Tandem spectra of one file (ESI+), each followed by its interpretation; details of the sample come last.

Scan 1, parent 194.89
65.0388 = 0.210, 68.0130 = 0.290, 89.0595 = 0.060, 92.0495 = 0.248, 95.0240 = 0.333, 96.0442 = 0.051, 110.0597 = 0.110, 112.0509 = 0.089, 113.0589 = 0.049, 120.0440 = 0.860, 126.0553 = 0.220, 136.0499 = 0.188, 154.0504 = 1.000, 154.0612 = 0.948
No annotation. Elutes at 7.8 min.

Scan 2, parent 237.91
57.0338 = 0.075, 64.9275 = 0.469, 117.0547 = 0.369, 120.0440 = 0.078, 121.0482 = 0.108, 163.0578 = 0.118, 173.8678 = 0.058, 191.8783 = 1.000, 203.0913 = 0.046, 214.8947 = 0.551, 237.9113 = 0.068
Reads as inorganic or metal-containing ion. Elutes at 7.7 min.

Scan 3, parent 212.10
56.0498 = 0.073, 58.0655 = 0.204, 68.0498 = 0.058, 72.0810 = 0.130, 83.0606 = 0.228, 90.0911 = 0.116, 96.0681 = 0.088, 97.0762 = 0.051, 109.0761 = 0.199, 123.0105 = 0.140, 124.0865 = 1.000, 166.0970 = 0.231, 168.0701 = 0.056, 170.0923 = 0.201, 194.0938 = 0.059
Low-mass fragments fit 170.0923 C7H12N3O2+, 97.0762 C5H9N2+, 90.0911 C4H12NO+, 83.0606 C4H7N2+, 72.0810 C4H10N+, 68.0498 C4H6N+, 58.0655 C3H8N+, 56.0498 C3H6N+. Elutes at 7.7 min.

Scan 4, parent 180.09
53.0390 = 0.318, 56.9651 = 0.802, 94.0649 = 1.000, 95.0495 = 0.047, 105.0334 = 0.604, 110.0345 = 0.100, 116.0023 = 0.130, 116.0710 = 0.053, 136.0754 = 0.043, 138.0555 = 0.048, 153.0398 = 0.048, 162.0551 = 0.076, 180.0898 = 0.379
No confident match or formula. Elutes at 7.9 min.

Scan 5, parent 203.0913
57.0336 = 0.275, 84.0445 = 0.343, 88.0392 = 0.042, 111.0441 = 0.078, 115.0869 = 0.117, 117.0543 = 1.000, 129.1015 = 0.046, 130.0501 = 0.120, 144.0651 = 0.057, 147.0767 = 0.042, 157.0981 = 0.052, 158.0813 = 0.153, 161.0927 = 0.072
Low-mass fragments fit 161.0927 C6H13N2O3+, 158.0813 C7H12NO3+, 144.0651 C6H10NO3+, 130.0501 C5H8NO3+, 117.0543 C5H9O3+, 111.0441 C6H7O2+, 84.0445 C4H6NO+, 57.0336 C3H5O+. Elutes at 7.7 min.

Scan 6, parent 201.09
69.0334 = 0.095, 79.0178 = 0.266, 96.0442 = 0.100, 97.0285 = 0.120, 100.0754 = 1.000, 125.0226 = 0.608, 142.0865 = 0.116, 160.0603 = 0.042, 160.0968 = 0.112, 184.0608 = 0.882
Low-mass fragments fit 97.0285 C5H5O2+, 79.0178 C5H3O+, 69.0334 C4H5O+. Elutes at 7.9 min.

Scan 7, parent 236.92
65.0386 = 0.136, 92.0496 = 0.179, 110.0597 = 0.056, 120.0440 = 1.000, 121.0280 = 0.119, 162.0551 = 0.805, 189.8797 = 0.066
Reads as inorganic or metal-containing ion. This scan alone may not settle the call. Elutes at 7.9 min.

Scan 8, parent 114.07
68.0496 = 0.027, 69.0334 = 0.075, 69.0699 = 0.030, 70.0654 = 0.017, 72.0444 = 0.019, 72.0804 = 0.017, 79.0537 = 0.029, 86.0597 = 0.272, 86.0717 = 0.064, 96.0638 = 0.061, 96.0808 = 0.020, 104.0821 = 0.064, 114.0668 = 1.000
Not annotated. Elutes at 7.7 min.

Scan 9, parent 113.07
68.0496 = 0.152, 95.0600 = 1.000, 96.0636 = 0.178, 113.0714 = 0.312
Low-mass fragments fit 95.0600 C5H7N2+, 68.0496 C4H6N+. Elutes at 8.0 min.

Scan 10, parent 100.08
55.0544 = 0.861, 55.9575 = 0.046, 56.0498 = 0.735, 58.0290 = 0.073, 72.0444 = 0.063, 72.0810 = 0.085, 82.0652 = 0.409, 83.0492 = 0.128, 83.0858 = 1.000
Unassigned. Elutes at 8.0 min.

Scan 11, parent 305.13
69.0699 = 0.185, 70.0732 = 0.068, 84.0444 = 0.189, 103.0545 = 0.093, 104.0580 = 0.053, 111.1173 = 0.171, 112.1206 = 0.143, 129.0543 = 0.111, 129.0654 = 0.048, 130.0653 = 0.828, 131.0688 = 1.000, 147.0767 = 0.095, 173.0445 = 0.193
Low-mass fragments fit 147.0767 C5H11N2O3+, 130.0653 C9H8N+, 111.1173 C8H15+, 103.0545 C8H7+, 84.0444 C4H6NO+, 69.0699 C5H9+. Elutes at 7.8 min.

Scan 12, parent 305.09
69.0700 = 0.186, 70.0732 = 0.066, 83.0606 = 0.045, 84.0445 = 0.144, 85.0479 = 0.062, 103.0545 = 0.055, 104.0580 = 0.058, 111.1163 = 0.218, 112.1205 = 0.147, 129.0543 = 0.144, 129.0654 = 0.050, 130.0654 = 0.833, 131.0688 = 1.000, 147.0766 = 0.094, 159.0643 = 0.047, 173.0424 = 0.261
Low-mass fragments fit 147.0766 C5H11N2O3+, 130.0654 C9H8N+, 129.0654 C5H9N2O2+, 111.1163 C8H15+, 103.0545 C8H7+, 84.0445 C4H6NO+, 69.0700 C5H9+. Elutes at 7.9 min.

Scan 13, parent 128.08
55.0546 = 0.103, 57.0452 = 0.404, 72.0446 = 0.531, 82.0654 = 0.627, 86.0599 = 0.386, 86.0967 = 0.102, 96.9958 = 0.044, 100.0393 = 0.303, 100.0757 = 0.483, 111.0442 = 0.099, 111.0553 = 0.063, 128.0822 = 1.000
Low-mass fragments fit 111.0553 C5H7N2O+, 100.0757 C5H10NO+, 86.0599 C4H8NO+. Elutes at 7.9 min.

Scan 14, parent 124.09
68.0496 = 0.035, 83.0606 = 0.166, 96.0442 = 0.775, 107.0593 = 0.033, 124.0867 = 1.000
Not annotated. Elutes at 7.8 min.

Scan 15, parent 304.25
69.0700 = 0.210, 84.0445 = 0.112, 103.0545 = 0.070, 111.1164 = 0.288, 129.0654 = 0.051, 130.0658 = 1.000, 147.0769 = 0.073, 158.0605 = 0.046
Low-mass fragments fit 111.1164 C8H15+, 103.0545 C8H7+, 84.0445 C4H6NO+, 69.0700 C5H9+. Elutes at 7.9 min.

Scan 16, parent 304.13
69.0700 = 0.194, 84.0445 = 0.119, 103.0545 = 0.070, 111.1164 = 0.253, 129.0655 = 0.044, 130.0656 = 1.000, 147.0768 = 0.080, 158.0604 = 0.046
Low-mass fragments fit 130.0656 C9H8N+, 111.1164 C8H15+, 103.0545 C8H7+, 84.0445 C4H6NO+, 69.0700 C5H9+. Elutes at 7.9 min.

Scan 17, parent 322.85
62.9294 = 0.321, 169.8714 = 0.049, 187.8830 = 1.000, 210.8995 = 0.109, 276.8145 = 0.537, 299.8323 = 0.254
Reads as inorganic or metal-containing ion. Elutes at 7.7 min.

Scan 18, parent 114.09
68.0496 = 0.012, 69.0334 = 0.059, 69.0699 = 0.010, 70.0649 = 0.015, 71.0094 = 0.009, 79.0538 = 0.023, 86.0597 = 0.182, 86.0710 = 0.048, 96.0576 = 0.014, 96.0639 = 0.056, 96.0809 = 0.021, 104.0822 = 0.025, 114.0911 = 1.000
Low-mass fragments fit 96.0809 C6H10N+, 86.0710 C3H8N3+, 86.0597 C4H8NO+, 70.0649 C4H8N+, 69.0699 C5H9+, 69.0334 C4H5O+, 68.0496 C4H6N+. Elutes at 7.8 min.

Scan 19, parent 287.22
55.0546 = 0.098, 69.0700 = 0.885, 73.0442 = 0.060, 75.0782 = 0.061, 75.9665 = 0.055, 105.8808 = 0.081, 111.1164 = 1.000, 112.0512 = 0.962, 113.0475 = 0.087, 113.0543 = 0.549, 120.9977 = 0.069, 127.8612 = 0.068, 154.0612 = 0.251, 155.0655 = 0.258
Low-mass fragments fit 111.1164 C8H15+, 69.0700 C5H9+, 55.0546 C4H7+. Elutes at 7.8 min.

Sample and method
Sample origin: Homo sapiens
MS platform: Q Exactive
Preparation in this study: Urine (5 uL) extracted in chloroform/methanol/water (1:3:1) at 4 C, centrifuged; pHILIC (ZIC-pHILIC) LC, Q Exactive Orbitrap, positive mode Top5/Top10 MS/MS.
Sample: clinical group: resistant hypertension patients; smoking: NonSmoker; material: urine; extract: chloroform/methanol/water (1:3:1); method: pHILIC, Q Exactive, positive mode MS/MS
Project: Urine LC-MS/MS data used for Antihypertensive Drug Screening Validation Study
